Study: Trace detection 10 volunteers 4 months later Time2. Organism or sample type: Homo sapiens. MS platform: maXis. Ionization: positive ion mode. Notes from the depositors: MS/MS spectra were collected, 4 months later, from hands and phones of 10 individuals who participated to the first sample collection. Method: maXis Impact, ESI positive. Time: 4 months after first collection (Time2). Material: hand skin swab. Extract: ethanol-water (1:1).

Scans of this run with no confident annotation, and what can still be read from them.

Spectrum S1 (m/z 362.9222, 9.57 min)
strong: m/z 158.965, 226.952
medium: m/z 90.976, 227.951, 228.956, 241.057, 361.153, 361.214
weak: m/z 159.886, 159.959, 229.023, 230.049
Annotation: Likely inorganic or metal-containing ion. Confidence 0.80.

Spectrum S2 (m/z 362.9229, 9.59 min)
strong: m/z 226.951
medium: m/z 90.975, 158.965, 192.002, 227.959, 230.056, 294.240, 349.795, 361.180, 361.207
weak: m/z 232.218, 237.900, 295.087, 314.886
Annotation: Likely inorganic or metal-containing ion. Confidence 0.80.

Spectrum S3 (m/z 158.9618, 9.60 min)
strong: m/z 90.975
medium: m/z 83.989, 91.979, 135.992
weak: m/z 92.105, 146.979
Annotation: Likely salt cluster ion: C2H2O4Na3+. A better scan would help confirm this. Confidence 0.88.

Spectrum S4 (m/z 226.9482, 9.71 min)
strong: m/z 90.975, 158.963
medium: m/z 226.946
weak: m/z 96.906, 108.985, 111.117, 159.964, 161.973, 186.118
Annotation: Likely salt cluster ion: C3HO4F3Na3+. A better scan would help confirm this. Confidence 0.74.

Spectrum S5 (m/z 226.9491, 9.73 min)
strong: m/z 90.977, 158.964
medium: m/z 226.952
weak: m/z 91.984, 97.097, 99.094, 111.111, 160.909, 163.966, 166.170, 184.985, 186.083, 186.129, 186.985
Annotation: Likely salt cluster ion: C3HO4F3Na3+. A better scan would help confirm this. Confidence 0.77.

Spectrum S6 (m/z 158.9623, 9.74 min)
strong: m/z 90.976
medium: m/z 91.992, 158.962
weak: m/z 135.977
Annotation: Likely inorganic or metal-containing ion. A better scan would help confirm this. Confidence 0.66.

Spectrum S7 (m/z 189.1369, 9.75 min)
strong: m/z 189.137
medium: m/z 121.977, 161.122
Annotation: C12H17N2+; most likely C12H16N2 as [M+H]+. No structure assigned. A better scan would help confirm this. Confidence 0.82.

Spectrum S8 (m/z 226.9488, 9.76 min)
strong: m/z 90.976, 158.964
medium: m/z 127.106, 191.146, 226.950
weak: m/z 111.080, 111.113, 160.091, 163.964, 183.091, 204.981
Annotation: Likely salt cluster ion: C3HO4F3Na3+. A better scan would help confirm this. Confidence 0.86.
